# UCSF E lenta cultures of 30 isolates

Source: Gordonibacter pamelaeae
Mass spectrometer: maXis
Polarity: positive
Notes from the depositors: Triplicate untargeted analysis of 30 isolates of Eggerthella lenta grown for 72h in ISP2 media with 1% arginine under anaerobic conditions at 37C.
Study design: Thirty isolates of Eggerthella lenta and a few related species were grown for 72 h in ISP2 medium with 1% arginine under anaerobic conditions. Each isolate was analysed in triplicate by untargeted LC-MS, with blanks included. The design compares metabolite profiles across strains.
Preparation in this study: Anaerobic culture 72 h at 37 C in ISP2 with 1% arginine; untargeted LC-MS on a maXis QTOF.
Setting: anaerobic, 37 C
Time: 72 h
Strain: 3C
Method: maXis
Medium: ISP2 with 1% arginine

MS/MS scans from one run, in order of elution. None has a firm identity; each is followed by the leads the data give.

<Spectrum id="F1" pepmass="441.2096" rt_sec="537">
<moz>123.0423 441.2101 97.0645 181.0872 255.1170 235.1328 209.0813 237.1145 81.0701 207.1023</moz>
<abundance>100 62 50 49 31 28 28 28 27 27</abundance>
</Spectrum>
Fragments with one fitting formula: 81.0701 C6H9+.

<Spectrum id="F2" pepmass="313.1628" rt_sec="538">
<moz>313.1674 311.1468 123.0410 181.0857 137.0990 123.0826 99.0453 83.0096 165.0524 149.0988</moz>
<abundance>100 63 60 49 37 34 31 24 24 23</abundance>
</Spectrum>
No annotation.

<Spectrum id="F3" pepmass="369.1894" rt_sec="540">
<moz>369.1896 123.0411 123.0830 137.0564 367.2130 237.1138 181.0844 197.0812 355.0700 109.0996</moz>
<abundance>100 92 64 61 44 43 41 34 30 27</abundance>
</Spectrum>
Best ion formula, uncertain: C19H29O7+. The call may need more than this one scan.

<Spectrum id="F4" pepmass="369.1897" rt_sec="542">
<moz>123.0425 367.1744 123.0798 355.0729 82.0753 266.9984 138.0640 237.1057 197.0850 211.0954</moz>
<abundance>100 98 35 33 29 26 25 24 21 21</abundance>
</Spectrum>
Unknown.

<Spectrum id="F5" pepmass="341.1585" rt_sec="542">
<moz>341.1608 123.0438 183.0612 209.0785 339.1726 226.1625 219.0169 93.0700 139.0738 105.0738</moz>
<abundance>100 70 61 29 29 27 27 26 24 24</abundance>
<annotation>"C16H22N4NaO3+ (precursor)" "C7H7O2+" "" "" "" "" "" "C7H9+" "C6H12NaO2+" ""</annotation>
</Spectrum>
Best ion formula, uncertain: C16H22N4NaO3+. This ion alone may not settle the call. Confidence 0.70.

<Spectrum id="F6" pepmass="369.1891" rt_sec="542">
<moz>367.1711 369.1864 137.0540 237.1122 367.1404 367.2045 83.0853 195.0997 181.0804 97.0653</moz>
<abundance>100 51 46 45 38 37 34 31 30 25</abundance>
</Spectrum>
Fragments with one fitting formula: 97.0653 C6H9O+, 83.0853 C6H11+.

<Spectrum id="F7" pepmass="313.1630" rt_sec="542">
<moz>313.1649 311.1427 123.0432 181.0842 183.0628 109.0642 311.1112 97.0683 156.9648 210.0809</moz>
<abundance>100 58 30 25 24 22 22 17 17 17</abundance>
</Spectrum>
Best ion formula, uncertain: C14H26NaO6+. The call may need more than this one scan.

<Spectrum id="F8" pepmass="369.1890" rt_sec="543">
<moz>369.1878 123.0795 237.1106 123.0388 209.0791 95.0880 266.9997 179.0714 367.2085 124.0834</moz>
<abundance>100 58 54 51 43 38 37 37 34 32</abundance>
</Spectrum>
Unknown.

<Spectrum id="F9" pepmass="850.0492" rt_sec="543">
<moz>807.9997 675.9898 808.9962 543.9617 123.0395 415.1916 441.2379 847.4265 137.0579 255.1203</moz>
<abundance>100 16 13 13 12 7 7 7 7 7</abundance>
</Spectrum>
Neutral losses: C3H6 to 807.9997.

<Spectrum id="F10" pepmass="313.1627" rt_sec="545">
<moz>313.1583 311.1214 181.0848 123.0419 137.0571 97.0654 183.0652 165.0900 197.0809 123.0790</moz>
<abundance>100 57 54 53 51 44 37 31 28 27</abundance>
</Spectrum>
Fragments with one fitting formula: 97.0654 C6H9O+.

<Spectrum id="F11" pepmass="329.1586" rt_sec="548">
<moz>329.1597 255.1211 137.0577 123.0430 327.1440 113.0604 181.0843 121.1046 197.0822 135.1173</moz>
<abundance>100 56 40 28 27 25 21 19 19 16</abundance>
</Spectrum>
Best ion formula, uncertain: C14H26NaO7+. This ion alone may not settle the call.

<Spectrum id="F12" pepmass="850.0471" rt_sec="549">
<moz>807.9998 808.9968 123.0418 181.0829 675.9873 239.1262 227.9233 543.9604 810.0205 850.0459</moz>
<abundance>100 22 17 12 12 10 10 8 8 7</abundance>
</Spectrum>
Neutral losses: C3H6 to 807.9998.

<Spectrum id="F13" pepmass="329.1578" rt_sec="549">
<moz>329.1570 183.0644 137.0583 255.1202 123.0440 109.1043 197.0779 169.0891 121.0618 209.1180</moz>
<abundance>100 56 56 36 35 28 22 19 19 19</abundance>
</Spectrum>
Best ion formula, uncertain: C14H26NaO7+. This ion alone may not settle the call.

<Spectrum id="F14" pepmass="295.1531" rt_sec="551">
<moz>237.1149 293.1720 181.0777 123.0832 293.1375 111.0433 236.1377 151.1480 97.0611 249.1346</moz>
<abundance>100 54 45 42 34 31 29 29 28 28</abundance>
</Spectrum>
Fragments with one fitting formula: 151.1480 C11H19+.

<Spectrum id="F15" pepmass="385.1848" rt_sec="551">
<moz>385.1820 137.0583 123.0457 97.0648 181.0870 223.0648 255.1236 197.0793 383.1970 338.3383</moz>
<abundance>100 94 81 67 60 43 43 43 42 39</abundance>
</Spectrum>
No annotation.

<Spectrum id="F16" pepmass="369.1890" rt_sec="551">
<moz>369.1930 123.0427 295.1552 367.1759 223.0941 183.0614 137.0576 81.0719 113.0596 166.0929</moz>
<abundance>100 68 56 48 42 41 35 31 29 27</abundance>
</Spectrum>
Unknown.

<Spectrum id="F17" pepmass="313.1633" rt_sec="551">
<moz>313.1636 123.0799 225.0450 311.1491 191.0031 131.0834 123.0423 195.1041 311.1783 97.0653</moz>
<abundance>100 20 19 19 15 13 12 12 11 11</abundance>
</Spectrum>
Best ion formula, uncertain: C14H26NaO6+. The call may need more than this one scan.

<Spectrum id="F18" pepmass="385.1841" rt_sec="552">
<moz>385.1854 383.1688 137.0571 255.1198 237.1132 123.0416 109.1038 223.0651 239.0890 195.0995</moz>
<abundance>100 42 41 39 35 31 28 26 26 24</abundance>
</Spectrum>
Best ion formula, uncertain: C19H29O8+. This scan alone may not settle the call.

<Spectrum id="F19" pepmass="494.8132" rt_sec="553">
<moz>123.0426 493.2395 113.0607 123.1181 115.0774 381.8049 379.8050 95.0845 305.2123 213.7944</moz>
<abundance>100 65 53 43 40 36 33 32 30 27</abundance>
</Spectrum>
Fragments with one fitting formula: 113.0607 C6H9O2+.

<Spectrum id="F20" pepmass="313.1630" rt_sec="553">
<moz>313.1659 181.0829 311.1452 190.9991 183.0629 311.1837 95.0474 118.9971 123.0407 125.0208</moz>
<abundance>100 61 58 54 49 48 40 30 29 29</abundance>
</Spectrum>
Not annotated.

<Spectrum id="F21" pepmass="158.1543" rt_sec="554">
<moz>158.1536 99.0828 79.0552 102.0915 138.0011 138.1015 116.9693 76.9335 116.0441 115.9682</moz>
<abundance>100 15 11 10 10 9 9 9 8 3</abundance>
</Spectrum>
Likely formula C9H19NO ([M+H]+, ion C9H20NO+).

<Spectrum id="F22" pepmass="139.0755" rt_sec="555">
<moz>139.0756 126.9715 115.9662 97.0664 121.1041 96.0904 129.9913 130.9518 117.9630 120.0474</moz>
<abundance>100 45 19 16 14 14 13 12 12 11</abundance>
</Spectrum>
Likely formula C8H10O2 ([M+H]+, ion C8H11O2+).

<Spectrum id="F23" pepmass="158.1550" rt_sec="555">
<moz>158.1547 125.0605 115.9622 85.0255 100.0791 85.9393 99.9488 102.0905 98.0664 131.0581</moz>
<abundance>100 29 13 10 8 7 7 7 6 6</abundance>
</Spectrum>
The ion is C9H20NO+. This scan alone may not settle the call.

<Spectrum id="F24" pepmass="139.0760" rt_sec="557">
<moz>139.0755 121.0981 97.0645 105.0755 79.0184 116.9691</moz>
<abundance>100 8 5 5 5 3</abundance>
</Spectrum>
Likely formula C8H10O2 ([M+H]+, ion C8H11O2+).

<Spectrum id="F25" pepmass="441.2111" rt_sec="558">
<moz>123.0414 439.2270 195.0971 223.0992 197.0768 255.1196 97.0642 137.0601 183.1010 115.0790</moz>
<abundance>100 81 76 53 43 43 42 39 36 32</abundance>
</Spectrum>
Not annotated.

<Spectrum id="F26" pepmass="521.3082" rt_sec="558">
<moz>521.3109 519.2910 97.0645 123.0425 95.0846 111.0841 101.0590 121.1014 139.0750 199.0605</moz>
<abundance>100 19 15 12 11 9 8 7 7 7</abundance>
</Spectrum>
Best ion formula, uncertain: C27H46NaO8+. This scan alone may not settle the call.

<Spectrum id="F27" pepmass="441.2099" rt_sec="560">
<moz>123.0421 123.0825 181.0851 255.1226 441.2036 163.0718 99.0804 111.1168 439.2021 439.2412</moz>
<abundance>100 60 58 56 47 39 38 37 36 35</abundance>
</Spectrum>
Fragments with one fitting formula: 111.1168 C8H15+.

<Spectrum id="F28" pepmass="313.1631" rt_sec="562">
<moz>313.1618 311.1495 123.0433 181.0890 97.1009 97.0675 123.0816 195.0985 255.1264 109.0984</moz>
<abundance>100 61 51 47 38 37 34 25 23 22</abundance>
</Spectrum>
Fragments with one fitting formula: 123.0816 C8H11O+, 97.1009 C7H13+.

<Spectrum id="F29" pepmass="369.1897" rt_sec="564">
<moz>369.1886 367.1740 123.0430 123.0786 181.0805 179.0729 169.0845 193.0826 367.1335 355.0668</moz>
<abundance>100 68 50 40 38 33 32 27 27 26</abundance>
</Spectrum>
Unknown.

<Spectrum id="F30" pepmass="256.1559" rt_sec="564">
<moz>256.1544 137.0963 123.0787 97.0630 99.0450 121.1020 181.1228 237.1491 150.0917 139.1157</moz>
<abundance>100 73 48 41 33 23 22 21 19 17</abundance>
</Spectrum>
Best ion formula, uncertain: C13H22NO4+. This scan alone may not settle the call.
